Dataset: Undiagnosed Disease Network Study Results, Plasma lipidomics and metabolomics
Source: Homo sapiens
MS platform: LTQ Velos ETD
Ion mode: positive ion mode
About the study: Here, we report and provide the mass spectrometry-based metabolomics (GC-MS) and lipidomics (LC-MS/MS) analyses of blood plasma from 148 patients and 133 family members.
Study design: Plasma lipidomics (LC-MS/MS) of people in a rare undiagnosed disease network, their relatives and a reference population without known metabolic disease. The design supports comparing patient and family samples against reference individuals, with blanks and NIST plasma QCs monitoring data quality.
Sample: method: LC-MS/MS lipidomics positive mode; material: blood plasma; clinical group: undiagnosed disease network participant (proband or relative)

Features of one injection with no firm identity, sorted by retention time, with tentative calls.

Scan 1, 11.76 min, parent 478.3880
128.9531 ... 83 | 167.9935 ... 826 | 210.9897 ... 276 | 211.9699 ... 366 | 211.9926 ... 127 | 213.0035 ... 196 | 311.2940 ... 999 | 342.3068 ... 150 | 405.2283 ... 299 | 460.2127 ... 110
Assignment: Best ion formula, uncertain: C29H52NO4+. A better scan would help confirm this. Much of the strong signal is not assigned to this ion.

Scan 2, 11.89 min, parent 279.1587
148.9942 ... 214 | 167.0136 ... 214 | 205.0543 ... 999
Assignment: The ion is C16H23O4+. A better scan would help confirm this. Much of the strong signal is not assigned to this ion.

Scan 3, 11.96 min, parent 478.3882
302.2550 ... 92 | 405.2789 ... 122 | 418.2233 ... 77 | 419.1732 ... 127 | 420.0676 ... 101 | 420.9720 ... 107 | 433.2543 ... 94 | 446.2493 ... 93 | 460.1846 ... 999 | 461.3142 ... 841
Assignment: Best ion formula, uncertain: C29H52NO4+. A better scan would help confirm this. Much of the strong signal is not assigned to this ion.

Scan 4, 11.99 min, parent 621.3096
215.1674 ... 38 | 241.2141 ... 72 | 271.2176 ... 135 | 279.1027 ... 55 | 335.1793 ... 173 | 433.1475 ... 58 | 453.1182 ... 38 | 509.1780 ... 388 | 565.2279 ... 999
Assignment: The ion is C33H51O7P2+. A better scan would help confirm this. Much of the strong signal is not assigned to this ion.

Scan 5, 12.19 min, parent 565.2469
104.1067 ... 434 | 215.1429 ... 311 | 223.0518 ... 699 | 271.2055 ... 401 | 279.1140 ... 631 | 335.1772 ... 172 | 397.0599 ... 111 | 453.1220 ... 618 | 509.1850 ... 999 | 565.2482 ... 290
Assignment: Best ion formula, uncertain: C29H43O7P2+. Confidence 0.58.
Peak formulas, by exact mass: 215.1429: C15H19O+ | 223.0518: C11H12O3P+ | 271.2055: C19H27O+ | 279.1140: C15H20O3P+ | 335.1772: C19H28O3P+ | 397.0599: C17H19O7P2+ | 453.1220: C21H27O7P2+ | 509.1850: C25H35O7P2+ loss of C4H8 | 565.2482: precursor

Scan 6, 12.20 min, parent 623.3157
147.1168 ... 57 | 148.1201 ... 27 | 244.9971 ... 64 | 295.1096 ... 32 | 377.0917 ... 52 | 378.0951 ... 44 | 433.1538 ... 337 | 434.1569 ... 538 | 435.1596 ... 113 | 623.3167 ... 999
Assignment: Best ion formula, uncertain: C33H51O7P2+. The selected precursor is its M+2 isotope peak.

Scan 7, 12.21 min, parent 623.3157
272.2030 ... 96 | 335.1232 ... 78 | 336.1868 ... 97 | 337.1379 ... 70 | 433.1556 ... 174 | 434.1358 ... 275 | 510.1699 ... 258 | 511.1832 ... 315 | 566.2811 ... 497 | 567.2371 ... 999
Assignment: Best ion formula, uncertain: C33H51O7P2+. The selected precursor is its M+2 isotope peak.

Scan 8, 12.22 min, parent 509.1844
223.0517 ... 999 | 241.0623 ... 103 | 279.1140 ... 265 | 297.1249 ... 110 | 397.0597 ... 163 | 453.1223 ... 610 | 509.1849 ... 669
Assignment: Reads as metal adduct ion. Confidence 0.66.

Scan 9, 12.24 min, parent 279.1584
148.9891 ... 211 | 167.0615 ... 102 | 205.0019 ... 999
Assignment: The ion is C16H23O4+. A better scan would help confirm this. Much of the strong signal is not assigned to this ion.

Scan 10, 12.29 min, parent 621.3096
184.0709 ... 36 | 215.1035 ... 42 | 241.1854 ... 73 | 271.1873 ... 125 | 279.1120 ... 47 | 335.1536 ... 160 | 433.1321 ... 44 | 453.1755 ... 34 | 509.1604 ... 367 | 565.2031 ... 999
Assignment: The ion is C33H51O7P2+. A better scan would help confirm this. Much of the strong signal is not assigned to this ion.

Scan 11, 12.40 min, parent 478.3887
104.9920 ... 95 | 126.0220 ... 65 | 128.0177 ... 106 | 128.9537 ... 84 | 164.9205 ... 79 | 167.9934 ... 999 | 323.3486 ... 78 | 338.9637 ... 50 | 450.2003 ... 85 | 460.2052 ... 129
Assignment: Best ion formula, uncertain: C29H52NO4+. A better scan would help confirm this. Much of the strong signal is not assigned to this ion.

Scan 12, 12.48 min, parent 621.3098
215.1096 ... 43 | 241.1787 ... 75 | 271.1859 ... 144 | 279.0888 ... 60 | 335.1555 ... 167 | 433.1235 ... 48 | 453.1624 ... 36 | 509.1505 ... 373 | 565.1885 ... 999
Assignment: The ion is C33H51O7P2+. A better scan would help confirm this. Much of the strong signal is not assigned to this ion.

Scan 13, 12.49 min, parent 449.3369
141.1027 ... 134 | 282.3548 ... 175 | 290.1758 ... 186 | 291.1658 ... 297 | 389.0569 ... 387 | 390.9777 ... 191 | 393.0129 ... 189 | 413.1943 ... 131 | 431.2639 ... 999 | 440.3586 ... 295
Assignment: Best ion formula, uncertain: C26H45N2O4+. A better scan would help confirm this. Much of the strong signal is not assigned to this ion.

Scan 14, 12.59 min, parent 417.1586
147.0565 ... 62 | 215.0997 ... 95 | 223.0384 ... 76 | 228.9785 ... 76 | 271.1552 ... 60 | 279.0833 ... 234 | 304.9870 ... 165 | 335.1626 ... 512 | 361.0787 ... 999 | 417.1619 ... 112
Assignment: Best ion formula, uncertain: C19H31O6P2+. A better scan would help confirm this. Much of the strong signal is not assigned to this ion.

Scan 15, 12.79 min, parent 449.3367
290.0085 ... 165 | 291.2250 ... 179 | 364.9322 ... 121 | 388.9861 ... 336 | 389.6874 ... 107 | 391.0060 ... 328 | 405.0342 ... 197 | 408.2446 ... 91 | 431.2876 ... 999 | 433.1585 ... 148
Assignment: Best ion formula, uncertain: C26H45N2O4+. A better scan would help confirm this. Much of the strong signal is not assigned to this ion.

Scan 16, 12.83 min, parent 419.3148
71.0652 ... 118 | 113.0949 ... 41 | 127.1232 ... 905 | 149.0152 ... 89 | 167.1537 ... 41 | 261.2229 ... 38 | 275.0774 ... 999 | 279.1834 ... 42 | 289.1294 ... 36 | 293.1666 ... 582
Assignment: The ion is C26H43O4+. A better scan would help confirm this. Much of the strong signal is not assigned to this ion.

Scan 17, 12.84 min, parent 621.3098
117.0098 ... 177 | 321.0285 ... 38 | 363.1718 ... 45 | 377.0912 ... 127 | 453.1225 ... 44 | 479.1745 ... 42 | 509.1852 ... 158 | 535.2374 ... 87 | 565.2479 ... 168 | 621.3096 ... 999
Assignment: Ion C33H51O7P2+, likely [M+H]+ of C33H50O7P2; structure open. A better scan would help confirm this. Confidence 0.84.
Peak formulas, by exact mass: 321.0285: C11H15O7P2+ | 363.1718: C20H28O4P+ | 377.0912: C15H23O7P2+ | 453.1225: C21H27O7P2+ | 479.1745: C24H33O6P2+ | 509.1852: C25H35O7P2+ | 535.2374: C28H41O6P2+ loss of C5H10O | 565.2479: C29H43O7P2+ loss of C4H8 | 621.3096: precursor
Candidates for C33H50O7P2 [M+H]+, with the chance of each: CC(C)(C)c1ccc(OP2OCC3(CO2)COP(=O)(Oc2ccc(C(C)(C)C)cc2C(C)(C)C)OC3)c(C(C)(C)C)c1 0.29 | CC(C)(C)c1ccc(OP2(=O)OCC3(CO2)COP(=O)(c2ccc(C(C)(C)C)cc2C(C)(C)C)OC3)c(C(C)(C)C)c1 (in silico) 0.03 | not listed 0.68

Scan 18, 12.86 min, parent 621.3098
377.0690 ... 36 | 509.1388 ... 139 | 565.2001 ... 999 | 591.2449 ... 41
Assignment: The ion is C33H51O7P2+. A better scan would help confirm this. Much of the strong signal is not assigned to this ion.

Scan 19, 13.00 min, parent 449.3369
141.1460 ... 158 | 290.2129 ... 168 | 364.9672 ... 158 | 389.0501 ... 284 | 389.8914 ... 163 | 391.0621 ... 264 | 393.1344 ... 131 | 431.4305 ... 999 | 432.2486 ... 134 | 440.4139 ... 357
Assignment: Best ion formula, uncertain: C26H45N2O4+. A better scan would help confirm this. Much of the strong signal is not assigned to this ion.

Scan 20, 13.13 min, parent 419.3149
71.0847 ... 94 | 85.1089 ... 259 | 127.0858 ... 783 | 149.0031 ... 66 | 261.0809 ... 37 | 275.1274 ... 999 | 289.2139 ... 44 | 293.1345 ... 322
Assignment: The ion is C26H43O4+. A better scan would help confirm this. Much of the strong signal is not assigned to this ion.

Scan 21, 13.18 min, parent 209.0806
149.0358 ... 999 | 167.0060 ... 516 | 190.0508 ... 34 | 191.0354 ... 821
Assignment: Best ion formula, uncertain: C11H13O4+. A better scan would help confirm this. Much of the strong signal is not assigned to this ion.

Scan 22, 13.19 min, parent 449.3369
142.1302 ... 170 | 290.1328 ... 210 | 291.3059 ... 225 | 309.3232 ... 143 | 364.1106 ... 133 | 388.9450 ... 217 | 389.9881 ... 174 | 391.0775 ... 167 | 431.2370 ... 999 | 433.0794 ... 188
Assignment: Best ion formula, uncertain: C26H45N2O4+. A better scan would help confirm this. Much of the strong signal is not assigned to this ion.

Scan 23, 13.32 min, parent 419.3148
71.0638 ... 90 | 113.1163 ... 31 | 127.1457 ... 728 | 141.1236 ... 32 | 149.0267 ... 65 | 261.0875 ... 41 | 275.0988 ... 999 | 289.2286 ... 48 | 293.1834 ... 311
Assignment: The ion is C26H43O4+. A better scan would help confirm this. Much of the strong signal is not assigned to this ion.

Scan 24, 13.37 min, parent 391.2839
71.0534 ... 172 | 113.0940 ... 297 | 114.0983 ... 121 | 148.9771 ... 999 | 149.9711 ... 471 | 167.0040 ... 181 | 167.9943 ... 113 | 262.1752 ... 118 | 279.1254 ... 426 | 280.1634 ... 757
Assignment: The ion is C24H39O4+. A better scan would help confirm this. Much of the strong signal is not assigned to this ion.

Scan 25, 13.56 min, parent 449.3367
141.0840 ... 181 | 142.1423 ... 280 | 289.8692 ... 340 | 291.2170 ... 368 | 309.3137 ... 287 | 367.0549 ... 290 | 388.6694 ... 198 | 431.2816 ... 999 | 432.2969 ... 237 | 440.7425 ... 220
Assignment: Best ion formula, uncertain: C26H45N2O4+. A better scan would help confirm this. Much of the strong signal is not assigned to this ion.

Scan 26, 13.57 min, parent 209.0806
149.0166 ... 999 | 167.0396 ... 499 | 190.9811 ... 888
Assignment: Best ion formula, uncertain: C11H13O4+. A better scan would help confirm this. Much of the strong signal is not assigned to this ion.

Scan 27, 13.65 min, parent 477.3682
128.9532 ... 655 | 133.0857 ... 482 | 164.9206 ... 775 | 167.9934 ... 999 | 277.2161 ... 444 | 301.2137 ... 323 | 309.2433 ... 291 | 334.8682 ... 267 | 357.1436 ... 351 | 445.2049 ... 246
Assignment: Fragments with one fitting formula: 133.0857 C6H13O3+.

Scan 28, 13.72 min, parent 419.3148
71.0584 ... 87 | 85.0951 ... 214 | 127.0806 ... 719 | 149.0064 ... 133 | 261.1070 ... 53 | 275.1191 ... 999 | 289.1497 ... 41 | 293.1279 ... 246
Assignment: Best ion formula, uncertain: C26H43O4+. A better scan would help confirm this. Much of the strong signal is not assigned to this ion.

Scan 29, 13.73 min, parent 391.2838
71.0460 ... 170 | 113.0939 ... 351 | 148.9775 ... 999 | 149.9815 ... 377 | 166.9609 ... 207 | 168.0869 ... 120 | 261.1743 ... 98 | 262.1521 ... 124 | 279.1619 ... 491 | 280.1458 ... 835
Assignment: Best ion formula, uncertain: C24H39O4+. A better scan would help confirm this. Much of the strong signal is not assigned to this ion.

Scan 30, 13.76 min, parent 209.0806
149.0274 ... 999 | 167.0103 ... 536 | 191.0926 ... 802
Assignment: The ion is C11H13O4+. A better scan would help confirm this. Much of the strong signal is not assigned to this ion.

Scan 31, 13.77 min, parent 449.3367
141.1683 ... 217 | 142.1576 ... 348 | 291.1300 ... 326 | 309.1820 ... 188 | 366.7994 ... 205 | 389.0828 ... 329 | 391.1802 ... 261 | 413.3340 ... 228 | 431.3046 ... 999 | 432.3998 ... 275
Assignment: Best ion formula, uncertain: C26H45N2O4+.

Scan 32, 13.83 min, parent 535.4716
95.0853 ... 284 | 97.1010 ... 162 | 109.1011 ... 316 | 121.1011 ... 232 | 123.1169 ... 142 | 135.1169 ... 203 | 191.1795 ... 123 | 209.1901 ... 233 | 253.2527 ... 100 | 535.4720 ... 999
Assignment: Best ion formula, uncertain: C34H63O4+.
Peak formulas, by exact mass: 95.0853: C7H11+ | 97.1010: C7H13+ | 109.1011: C8H13+ | 121.1011: C9H13+ | 123.1169: C9H15+ | 135.1169: C10H15+ | 191.1795: C14H23+ | 209.1901: C14H25O+ | 253.2527: C17H33O+ | 535.4720: precursor

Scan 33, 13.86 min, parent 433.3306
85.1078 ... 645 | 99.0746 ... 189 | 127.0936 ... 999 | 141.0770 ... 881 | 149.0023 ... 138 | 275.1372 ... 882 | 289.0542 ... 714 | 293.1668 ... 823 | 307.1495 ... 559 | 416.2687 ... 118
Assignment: Best ion formula, uncertain: C27H45O4+. A better scan would help confirm this. Much of the strong signal is not assigned to this ion.

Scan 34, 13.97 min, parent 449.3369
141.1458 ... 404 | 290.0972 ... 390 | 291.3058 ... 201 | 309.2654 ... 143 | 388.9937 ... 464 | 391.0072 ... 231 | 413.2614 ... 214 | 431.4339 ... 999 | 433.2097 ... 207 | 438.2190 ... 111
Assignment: Best ion formula, uncertain: C26H45N2O4+. A better scan would help confirm this. Much of the strong signal is not assigned to this ion.
